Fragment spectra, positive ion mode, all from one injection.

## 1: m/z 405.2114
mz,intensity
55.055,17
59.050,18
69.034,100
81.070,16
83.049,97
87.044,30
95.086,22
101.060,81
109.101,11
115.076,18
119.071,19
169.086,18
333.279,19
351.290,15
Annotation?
Tentative composition C19H33O9+. tR 3.6 min.

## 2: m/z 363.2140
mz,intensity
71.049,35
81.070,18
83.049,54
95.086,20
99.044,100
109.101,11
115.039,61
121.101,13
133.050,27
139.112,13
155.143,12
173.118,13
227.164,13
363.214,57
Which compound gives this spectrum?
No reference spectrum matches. No formula scored well. Small ions: 173.118 C9H17O3+, 121.101 C9H13+, 115.039 C5H7O3+, 109.101 C8H13+, 95.086 C7H11+, 83.049 C5H7O+, 81.070 C6H9+, 71.049 C4H7O+. tR 3.5 min.

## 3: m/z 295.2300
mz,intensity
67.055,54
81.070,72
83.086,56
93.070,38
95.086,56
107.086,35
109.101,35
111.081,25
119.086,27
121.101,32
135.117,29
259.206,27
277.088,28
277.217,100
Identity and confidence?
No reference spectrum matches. No formula scored well. Small ions: 95.086 C7H11+, 93.070 C7H9+, 83.086 C6H11+, 81.070 C6H9+, 67.055 C5H7+. tR 3.4 min.

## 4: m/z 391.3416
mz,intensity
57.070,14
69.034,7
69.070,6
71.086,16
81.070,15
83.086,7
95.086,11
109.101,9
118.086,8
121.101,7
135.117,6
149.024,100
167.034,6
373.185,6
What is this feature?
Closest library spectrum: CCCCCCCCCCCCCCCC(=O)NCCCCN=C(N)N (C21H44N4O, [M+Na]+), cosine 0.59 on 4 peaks; too weak to name it. No formula scored well. Small ions: 121.101 C9H13+, 118.086 C5H12NO2+, 109.101 C8H13+, 95.086 C7H11+, 83.086 C6H11+, 81.070 C6H9+, 71.086 C5H11+, 57.070 C4H9+. tR 3.5 min.

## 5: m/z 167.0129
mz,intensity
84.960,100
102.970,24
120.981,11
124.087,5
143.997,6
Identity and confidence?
Likely inorganic or metal-containing ion. tR 3.6 min.

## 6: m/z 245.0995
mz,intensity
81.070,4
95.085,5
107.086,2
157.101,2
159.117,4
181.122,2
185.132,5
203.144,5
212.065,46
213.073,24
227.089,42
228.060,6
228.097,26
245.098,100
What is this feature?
Tentatively 2-[2-[2-(2-hydroxyethoxy)ethoxy]ethoxy]ethyl formate, O=COCCOCCOCCOCCO (C9H18O6, [M+Na]+). This ion alone may not settle the call. tR 3.5 min.

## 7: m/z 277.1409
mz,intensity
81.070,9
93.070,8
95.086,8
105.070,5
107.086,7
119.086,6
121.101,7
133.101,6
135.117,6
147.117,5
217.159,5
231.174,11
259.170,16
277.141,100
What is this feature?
Ion C14H22NaO4+, likely [M+Na]+ of C14H22O4; structure open. tR 3.4 min.

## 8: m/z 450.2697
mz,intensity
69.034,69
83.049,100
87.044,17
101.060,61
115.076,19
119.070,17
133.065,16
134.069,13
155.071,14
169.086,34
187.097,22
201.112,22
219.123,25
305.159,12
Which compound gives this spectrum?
Ion C21H40NO9+, likely [M+NH4]+ of C21H36O9; structure open. tR 3.6 min.

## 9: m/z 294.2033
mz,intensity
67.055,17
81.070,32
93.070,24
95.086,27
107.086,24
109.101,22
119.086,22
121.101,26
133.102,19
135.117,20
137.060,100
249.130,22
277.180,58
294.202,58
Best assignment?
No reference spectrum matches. No formula scored well. Small ions: 109.101 C8H13+, 95.086 C7H11+, 93.070 C7H9+, 81.070 C6H9+, 67.055 C5H7+. tR 3.5 min.

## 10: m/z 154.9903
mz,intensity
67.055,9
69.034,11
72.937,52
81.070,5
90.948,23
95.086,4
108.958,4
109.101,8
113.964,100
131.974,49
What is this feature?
Likely inorganic or metal-containing ion. tR 3.4 min.

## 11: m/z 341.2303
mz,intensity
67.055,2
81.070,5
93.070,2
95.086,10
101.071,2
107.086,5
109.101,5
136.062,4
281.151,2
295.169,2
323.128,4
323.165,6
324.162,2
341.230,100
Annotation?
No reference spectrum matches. No formula scored well. Small ions: 109.101 C8H13+, 107.086 C8H11+, 101.071 C4H9N2O+, 95.086 C7H11+, 93.070 C7H9+, 81.070 C6H9+, 67.055 C5H7+. tR 3.6 min.

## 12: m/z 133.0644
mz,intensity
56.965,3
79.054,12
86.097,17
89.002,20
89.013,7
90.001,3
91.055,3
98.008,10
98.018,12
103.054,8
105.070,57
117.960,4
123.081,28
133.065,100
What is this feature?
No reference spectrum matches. No formula scored well. Mass differences fit CO to 105.070, CH2O to 103.054. Small ions: 105.070 C8H9+, 103.054 C8H7+, 86.097 C5H12N+, 79.054 C6H7+. tR 3.7 min.

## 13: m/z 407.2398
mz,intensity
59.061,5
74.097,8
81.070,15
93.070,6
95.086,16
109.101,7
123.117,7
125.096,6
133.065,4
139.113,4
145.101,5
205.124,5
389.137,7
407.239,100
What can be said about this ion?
Tentative composition C21H36NaO6+. tR 3.5 min.

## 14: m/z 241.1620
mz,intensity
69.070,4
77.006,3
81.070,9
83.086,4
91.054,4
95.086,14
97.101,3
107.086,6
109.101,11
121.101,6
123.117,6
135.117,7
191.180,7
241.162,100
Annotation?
Ion C14H25OS+, likely [M+H]+ of C14H24OS; structure open. tR 3.6 min.

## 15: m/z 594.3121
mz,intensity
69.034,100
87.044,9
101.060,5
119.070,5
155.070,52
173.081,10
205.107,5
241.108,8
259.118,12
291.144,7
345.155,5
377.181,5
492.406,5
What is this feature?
Ion C27H48NO13+, likely [M+NH4]+ of C27H44O13; structure open. tR 3.7 min.
Ranked candidates for C27H44O13 [M+NH4]+: CC(O)CC(=O)OC(C)CC(=O)OC(C)CC(=O)OC(C)CC(=O)OC(C)CC(=O)OC(C)CC(=O)OC(C)C (in silico) (0.12); CCOC(=O)CC(C)OC(=O)CC(C)OC(=O)CC(C)OC(=O)CC(C)OC(=O)CC(C)OC(=O)CC(C)OC (in silico) (0.07); other (0.81)

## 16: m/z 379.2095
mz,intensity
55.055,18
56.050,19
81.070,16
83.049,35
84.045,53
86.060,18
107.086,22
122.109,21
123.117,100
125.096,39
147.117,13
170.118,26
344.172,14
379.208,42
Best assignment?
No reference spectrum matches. No formula scored well. Mass differences fit H2O + NH3 to 344.172. Small ions: 123.117 C9H15+, 107.086 C8H11+, 86.060 C4H8NO+, 84.045 C4H6NO+, 83.049 C5H7O+, 81.070 C6H9+, 56.050 C3H6N+, 55.055 C4H7+. tR 3.5 min.

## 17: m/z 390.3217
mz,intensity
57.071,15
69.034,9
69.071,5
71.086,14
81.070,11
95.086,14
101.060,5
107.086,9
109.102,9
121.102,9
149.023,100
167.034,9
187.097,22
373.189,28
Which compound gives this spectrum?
The ion is C21H44NO5+. This scan alone may not settle the call. tR 3.6 min.

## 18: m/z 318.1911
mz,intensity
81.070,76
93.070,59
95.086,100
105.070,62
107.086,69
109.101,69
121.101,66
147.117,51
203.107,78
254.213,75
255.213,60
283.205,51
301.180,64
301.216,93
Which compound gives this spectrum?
Ion C15H28NO6+, likely [M+NH4]+ of C15H24O6; structure open. This scan alone may not settle the call. tR 3.5 min.

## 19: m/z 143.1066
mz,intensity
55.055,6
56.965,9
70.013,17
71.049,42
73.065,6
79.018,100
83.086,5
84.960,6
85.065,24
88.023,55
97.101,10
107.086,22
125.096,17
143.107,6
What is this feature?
Ion C8H15O2+, likely [M+H]+ of C8H14O2; structure open. Much of the strong signal is not assigned to this ion. tR 3.7 min.

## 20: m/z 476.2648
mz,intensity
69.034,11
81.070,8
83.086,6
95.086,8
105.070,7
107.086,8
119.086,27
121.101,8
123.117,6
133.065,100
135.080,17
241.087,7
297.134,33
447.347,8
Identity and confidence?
The ion is C26H38NO7+. This scan alone may not settle the call. tR 3.7 min.

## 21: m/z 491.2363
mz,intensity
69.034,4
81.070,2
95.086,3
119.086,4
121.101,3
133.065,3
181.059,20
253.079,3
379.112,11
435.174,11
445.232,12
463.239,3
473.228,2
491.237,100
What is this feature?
Tentative composition C23H36N2NaO8+. This scan alone may not settle the call. tR 3.4 min.

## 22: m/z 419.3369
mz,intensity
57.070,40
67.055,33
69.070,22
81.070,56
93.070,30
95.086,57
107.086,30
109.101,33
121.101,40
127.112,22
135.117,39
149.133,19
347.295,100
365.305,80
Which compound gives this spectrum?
Tentative composition C23H47O6+. This ion alone may not settle the call. tR 3.6 min.

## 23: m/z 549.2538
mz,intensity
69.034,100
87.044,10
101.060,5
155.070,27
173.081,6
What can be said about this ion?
Tentative composition C25H41O13+. tR 3.7 min.

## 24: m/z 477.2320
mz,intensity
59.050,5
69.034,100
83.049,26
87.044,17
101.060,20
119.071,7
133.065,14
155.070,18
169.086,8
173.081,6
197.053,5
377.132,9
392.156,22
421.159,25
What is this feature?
Ion C22H37O11+, likely [M+H]+ of C22H36O11; structure open. Likely class: Carboxylic acids and derivatives. tR 3.6 min.

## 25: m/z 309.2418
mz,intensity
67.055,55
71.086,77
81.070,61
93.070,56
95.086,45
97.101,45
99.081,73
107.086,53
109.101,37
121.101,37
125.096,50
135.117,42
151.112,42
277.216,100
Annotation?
Tentatively the lipid FA 18:3;O methyl ester (C19H32O3, [M+H]+). tR 3.6 min.

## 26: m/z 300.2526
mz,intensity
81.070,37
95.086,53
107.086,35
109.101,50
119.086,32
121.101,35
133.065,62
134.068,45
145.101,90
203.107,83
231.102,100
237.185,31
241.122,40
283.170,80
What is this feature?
Ion C17H34NO3+, likely [M+NH4]+ of C17H30O3; structure open. This scan alone may not settle the call. tR 3.7 min.

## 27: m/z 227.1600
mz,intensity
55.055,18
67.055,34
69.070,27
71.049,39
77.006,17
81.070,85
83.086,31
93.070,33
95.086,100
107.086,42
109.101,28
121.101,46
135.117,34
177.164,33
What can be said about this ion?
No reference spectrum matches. No formula scored well. Small ions: 69.070 C5H9+, 67.055 C5H7+, 55.055 C4H7+. tR 3.4 min.

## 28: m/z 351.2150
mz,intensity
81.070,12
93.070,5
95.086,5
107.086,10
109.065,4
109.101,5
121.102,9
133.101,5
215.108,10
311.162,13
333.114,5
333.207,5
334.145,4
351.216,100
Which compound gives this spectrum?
The ion is C20H31O5+. tR 3.4 min.

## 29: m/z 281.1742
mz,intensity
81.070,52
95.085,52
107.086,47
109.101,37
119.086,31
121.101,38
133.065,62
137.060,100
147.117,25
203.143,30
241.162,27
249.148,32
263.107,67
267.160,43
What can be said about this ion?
Ion C16H25O4+, likely [M+H]+ of C16H24O4; structure open. tR 3.7 min.

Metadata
Source given for the study: environmental samples
Mass spectrometer: Q Exactive
Preparation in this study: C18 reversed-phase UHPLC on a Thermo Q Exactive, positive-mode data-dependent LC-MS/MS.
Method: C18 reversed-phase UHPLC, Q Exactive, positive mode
Project: EMP 500 Metabolomics
